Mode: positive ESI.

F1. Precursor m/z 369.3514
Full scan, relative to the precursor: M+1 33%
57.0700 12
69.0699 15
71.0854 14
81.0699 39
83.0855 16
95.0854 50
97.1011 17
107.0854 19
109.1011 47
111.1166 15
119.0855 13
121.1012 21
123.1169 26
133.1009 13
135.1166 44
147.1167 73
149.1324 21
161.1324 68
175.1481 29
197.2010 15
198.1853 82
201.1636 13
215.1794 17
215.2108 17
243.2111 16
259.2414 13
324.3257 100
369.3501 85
Ion formula C27H45+; adduct and structure open. Likely class: Steroids and steroid derivatives. Confidence 1.00. Elutes at 1465 s.
Annotated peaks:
  369.3501 C27H45+ precursor
  259.2414 C19H31+ (C8H14 lost)
  243.2111 C18H27+ (C9H18 lost)
  215.1794 C16H23+ (C11H22 lost)
  201.1636 C15H21+ (C12H24 lost)
  175.1481 C13H19+ (C14H26 lost)
  161.1324 C12H17+
  149.1324 C11H17+
  147.1167 C11H15+
  135.1166 C10H15+
  133.1009 C10H13+
  123.1169 C9H15+
  121.1012 C9H13+
  119.0855 C9H11+
  111.1166 C8H15+
  109.1011 C8H13+
  107.0854 C8H11+
  97.1011 C7H13+
  95.0854 C7H11+
  83.0855 C6H11+
  81.0699 C6H9+
  71.0854 C5H11+
  69.0699 C5H9+
  57.0700 C4H9+
Possible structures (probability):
  Cholesterol, CC(C)CCCC(C)C1CCC2C3CC=C4CC(O)CCC4(C)C3CCC12C as [M+H-H2O]+ 29%
  5-beta-cholestan-3-beta,6-beta-diol, CC(C)CCCC(C)C1CCC2C3CC(O)C4CC(O)CCC4(C)C3CCC12C as [M+H-2H2O]+ 10%
  CC(C)CCCC(C)C1CCC2C3CCC4CC(O)CC(O)C4(C)C3CCC12C as [M+H-2H2O]+ 5%
  5beta-cholestane-3alpha,7alpha-diol, CC(C)CCCC(C)C1CCC2C3C(O)CC4CC(O)CCC4(C)C3CCC12C as [M+H-2H2O]+ 4%
  5alpha-Hydroxycholesterol, CC(C)CCCC(C)C1CCC2C3CCC4(O)CC(O)CCC4(C)C3CCC12C as [M+H-2H2O]+ 3%
  none of these 49%

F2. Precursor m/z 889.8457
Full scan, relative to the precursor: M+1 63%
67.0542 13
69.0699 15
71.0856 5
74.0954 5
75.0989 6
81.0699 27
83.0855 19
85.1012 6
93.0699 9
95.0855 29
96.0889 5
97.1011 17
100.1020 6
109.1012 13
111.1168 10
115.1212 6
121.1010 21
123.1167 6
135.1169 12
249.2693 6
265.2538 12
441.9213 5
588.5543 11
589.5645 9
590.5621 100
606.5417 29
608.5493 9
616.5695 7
Fragments with one fitting formula: 135.1169 C10H15+, 123.1167 C9H15+, 121.1010 C9H13+, 111.1168 C8H15+, 109.1012 C8H13+, 97.1011 C7H13+, 95.0855 C7H11+, 93.0699 C7H9+, 85.1012 C6H13+, 83.0855 C6H11+, 81.0699 C6H9+, 69.0699 C5H9+, 67.0542 C5H7+. No confident formula. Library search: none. Elutes at 1445 s.

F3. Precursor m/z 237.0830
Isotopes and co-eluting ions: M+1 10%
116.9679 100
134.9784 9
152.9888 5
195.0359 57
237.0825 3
Likely calcium adduct ion: CaC8H21O3S+. Confidence 0.93. Elutes at 1462 s.

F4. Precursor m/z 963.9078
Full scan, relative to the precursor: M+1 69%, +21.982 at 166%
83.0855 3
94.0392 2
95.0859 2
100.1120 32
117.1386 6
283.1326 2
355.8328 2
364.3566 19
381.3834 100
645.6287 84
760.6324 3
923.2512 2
Fragments with one fitting formula: 117.1386 C6H17N2+, 100.1120 C6H14N+. No confident formula. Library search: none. Elutes at 1465 s.

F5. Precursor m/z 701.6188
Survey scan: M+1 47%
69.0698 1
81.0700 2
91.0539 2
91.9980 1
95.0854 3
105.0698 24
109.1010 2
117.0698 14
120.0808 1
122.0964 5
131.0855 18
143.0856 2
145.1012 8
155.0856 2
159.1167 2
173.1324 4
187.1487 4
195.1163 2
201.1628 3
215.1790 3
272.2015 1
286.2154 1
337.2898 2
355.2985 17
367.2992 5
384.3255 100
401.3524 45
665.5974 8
[M+H]+ of C44H80N2O4; a weak lead is CCCCCCC(O)CCCCCCCCCCC(=O)NCc1cccc(CNC(=O)CCCCCCCCCCC(O)CCCCCC)c1 or something close to it. Likely class: Fatty Acyls. Confidence 0.54. Elutes at 1463 s.
Annotated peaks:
  665.5974 C44H77N2O2+ (2 H2O lost)
  401.3524 C26H45N2O+
  384.3255 C26H42NO+
  367.2992 C26H39O+
  355.2985 C25H39O+
  187.1487 C14H19+
  145.1012 C11H13+
  131.0855 C10H11+
  122.0964 C8H12N+
  117.0698 C9H9+
  105.0698 C8H9+
Possible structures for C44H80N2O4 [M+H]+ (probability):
  CCCCCCC(O)CCCCCCCCCCC(=O)NCc1cccc(CNC(=O)CCCCCCCCCCC(O)CCCCCC)c1 54%
  none of these 46%

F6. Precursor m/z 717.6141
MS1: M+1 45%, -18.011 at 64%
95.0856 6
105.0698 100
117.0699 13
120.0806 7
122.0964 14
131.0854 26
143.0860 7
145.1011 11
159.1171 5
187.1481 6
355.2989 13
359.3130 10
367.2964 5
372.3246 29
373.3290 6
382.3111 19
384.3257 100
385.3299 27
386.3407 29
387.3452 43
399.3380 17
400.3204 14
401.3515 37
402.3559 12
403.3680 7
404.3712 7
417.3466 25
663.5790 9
Fragments with one fitting formula: 145.1011 C11H13+, 143.0860 C11H11+, 131.0854 C10H11+, 122.0964 C8H12N+, 120.0806 C8H10N+, 117.0699 C9H9+, 105.0698 C8H9+, 95.0856 C7H11+. Tentative formulas, best first: C44H81N2O5+ (97% of fragment height). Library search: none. Elutes at 1446 s.

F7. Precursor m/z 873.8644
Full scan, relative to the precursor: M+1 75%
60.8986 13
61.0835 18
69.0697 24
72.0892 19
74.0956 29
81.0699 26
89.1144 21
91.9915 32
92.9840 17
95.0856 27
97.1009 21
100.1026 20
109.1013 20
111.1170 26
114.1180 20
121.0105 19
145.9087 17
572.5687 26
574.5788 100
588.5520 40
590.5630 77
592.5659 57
Fragments with one fitting formula: 111.1170 C8H15+, 109.1013 C8H13+, 97.1009 C7H13+, 95.0856 C7H11+, 81.0699 C6H9+, 74.0956 C4H12N+, 69.0697 C5H9+. No confident formula. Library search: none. Elutes at 1453 s.

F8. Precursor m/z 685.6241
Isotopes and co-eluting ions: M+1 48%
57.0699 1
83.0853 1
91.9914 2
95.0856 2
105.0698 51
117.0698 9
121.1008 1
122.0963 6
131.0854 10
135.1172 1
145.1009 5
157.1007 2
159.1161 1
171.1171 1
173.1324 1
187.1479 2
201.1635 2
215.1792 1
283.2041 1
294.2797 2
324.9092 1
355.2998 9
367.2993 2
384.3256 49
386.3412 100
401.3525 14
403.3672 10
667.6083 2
Tentative composition C44H81N2O3+. Confidence 0.67. Elutes at 1445 s.
Annotated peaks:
  403.3672 C26H47N2O+
  401.3525 C26H45N2O+
  386.3412 C26H44NO+
  384.3256 C26H42NO+
  355.2998 C25H39O+
  145.1009 C11H13+
  131.0854 C10H11+
  122.0963 C8H12N+
  117.0698 C9H9+
  105.0698 C8H9+
Possible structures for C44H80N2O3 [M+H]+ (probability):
  CCCCCCCCCCCCCCCCCC(=O)NCc1cccc(CNC(=O)CCCCCCCCCCC(O)CCCCCC)c1 15%
  CCCCCCCCCCCCCCCCCC(=O)NCc1ccc(CNC(=O)CCCCCCCCCCC(O)CCCCCC)cc1 (in silico) 4%
  none of these 81%

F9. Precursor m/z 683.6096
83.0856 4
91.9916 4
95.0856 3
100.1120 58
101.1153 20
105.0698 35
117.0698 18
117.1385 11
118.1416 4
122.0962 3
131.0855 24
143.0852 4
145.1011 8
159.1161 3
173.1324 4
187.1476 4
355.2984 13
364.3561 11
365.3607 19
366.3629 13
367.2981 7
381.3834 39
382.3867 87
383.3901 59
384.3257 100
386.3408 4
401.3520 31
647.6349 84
Neutral losses: HCl to 647.6349. Fragments with one fitting formula: 145.1011 C11H13+, 131.0855 C10H11+, 117.1385 C6H17N2+, 117.0698 C9H9+, 105.0698 C8H9+, 100.1120 C6H14N+. No confident formula. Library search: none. The spectrum may be mixed. Elutes at 1464 s.

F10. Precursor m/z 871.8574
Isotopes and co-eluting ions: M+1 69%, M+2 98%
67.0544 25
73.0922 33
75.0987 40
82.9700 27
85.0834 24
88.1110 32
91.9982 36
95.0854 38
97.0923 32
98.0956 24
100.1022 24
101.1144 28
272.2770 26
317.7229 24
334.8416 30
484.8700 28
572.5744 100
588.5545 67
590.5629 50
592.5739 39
Fragments with one fitting formula: 98.0956 C6H12N+, 95.0854 C7H11+, 67.0544 C5H7+. No confident formula. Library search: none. Elutes at 1454 s.

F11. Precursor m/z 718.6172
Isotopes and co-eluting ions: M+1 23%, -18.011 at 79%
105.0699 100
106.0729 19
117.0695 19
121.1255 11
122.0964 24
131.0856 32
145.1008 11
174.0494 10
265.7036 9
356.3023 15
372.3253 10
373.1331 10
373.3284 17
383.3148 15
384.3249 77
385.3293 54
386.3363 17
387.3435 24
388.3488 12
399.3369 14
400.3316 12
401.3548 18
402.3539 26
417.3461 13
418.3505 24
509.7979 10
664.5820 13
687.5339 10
Fragments with one fitting formula: 145.1008 C11H13+, 131.0856 C10H11+, 122.0964 C8H12N+, 117.0695 C9H9+, 105.0699 C8H9+. No confident formula. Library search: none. Elutes at 1460 s.

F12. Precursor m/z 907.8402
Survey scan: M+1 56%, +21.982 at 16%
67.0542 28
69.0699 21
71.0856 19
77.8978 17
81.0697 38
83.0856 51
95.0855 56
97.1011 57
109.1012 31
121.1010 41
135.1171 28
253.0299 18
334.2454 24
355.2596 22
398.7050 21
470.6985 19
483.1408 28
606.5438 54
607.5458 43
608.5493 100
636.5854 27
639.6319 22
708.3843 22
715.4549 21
Fragments with one fitting formula: 135.1171 C10H15+, 121.1010 C9H13+, 109.1012 C8H13+, 97.1011 C7H13+, 95.0855 C7H11+, 83.0856 C6H11+, 81.0697 C6H9+, 71.0856 C5H11+, 69.0699 C5H9+, 67.0542 C5H7+. No confident formula. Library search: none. Elutes at 1448 s.

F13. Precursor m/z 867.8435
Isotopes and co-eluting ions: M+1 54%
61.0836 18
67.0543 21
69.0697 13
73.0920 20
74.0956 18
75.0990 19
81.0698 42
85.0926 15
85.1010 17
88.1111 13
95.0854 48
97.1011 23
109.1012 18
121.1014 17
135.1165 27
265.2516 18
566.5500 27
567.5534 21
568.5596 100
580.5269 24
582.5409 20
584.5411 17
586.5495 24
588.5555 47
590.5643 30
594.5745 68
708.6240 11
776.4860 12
Fragments with one fitting formula: 135.1165 C10H15+, 121.1014 C9H13+, 109.1012 C8H13+, 97.1011 C7H13+, 95.0854 C7H11+, 88.1111 C5H14N+, 85.1010 C6H13+, 81.0698 C6H9+, 74.0956 C4H12N+, 69.0697 C5H9+, 67.0543 C5H7+. No confident formula. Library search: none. Elutes at 1450 s.

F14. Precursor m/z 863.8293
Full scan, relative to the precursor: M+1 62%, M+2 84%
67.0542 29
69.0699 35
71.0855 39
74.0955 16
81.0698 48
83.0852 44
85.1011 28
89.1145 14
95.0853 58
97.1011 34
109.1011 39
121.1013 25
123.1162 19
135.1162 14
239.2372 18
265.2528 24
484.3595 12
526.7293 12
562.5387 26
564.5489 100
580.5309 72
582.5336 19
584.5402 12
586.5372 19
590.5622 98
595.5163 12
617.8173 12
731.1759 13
Fragments with one fitting formula: 135.1162 C10H15+, 123.1162 C9H15+, 121.1013 C9H13+, 109.1011 C8H13+, 97.1011 C7H13+, 95.0853 C7H11+, 85.1011 C6H13+, 83.0852 C6H11+, 81.0698 C6H9+, 74.0955 C4H12N+, 71.0855 C5H11+, 69.0699 C5H9+, 67.0542 C5H7+. No confident formula. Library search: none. Elutes at 1449 s.

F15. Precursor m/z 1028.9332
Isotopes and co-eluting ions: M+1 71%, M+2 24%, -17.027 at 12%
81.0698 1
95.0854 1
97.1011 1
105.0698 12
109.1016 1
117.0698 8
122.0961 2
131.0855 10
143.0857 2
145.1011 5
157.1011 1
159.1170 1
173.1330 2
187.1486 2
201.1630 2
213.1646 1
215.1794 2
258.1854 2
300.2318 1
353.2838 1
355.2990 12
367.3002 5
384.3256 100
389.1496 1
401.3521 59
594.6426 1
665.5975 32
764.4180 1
Fragments with one fitting formula: 131.0855 C10H11+, 117.0698 C9H9+, 105.0698 C8H9+. No confident formula. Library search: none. Elutes at 1465 s.

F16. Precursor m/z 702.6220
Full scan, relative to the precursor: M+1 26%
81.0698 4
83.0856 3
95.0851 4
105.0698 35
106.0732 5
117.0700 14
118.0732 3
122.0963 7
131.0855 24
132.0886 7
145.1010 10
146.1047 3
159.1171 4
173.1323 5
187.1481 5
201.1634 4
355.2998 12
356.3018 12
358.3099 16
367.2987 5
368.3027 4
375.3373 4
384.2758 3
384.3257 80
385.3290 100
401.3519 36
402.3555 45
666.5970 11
Fragments with one fitting formula: 145.1010 C11H13+, 131.0855 C10H11+, 122.0963 C8H12N+, 117.0700 C9H9+, 105.0698 C8H9+. No confident formula. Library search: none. Elutes at 1449 s.

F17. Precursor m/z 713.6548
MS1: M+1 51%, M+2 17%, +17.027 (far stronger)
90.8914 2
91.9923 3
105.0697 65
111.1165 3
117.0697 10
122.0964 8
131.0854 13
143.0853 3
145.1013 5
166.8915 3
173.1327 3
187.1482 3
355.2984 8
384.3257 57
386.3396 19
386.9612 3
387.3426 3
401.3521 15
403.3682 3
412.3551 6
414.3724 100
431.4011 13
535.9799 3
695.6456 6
Tentative formulas, best first: C46H85N2O3+ (93% of fragment height). The first would be C46H84N2O3 as [M+H]+. Under C46H85N2O3+: main product ions: 695.6456 C46H83N2O2+, 431.4011 C28H51N2O+, 414.3724 C28H48NO+, 412.3551 C28H46NO+, 401.3521 C26H45N2O+, 386.3396 C26H44NO+, 384.3257 C26H42NO+, 355.2984 C25H39O+, 145.1013 C11H13+, 131.0854 C10H11+, 122.0964 C8H12N+, 117.0697 C9H9+, 105.0697 C8H9+. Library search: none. Elutes at 1457 s.

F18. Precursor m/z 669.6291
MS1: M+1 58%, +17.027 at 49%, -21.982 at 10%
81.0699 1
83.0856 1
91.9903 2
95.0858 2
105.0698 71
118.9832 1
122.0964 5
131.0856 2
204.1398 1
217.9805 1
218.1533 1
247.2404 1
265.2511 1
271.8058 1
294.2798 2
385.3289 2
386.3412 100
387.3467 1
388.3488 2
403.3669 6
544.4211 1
[M+H]+ of C44H80N2O2; a weak lead is CCCCCCCCCCCCCCCCCC(=O)NCc1cccc(CNC(=O)CCCCCCCCCCCCCCCCC)c1 or something close to it. Confidence 0.62. Elutes at 1455 s.
Annotated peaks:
  403.3669 C26H47N2O+
  386.3412 C26H44NO+
  122.0964 C8H12N+
  105.0698 C8H9+
Possible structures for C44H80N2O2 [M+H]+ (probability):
  CCCCCCCCCCCCCCCCCC(=O)NCc1cccc(CNC(=O)CCCCCCCCCCCCCCCCC)c1 62%
  none of these 38%

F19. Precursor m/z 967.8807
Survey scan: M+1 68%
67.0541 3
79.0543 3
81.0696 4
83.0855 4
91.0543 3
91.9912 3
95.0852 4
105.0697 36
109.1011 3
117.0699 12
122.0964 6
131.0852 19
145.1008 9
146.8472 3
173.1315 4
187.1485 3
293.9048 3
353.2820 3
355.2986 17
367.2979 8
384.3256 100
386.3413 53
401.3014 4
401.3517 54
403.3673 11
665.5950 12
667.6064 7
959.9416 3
Fragments with one fitting formula: 145.1008 C11H13+, 131.0852 C10H11+, 122.0964 C8H12N+, 117.0699 C9H9+, 105.0697 C8H9+. No confident formula. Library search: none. Elutes at 1454 s.

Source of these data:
Organism: Homo sapiens
MS platform: Thermo Q Exactive Orbitrap
Method: reversed phase C30, positive mode
Time: 24 hours
Material: lung cancer cells
Genotype: wild type
Strain: A549
Sample: chromatography: Reversed phase; Phenomenex Kinetex C18 (150 x 2.1mm,2.6um)
Study: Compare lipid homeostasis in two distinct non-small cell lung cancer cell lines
